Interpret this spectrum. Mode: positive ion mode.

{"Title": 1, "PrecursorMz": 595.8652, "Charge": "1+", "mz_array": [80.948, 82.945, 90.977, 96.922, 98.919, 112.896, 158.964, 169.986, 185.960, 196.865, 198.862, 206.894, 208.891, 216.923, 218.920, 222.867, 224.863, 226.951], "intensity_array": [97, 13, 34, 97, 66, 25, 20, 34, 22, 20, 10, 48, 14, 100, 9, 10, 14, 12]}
Likely inorganic or metal-containing ion. Eluted at 0.6 min.

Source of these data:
Source: Canis lupus
Acquired on: Q Exactive
Material: feces
Method: LC-MS/MS, Q Exactive, DDA
Extract: 50% methanol
Data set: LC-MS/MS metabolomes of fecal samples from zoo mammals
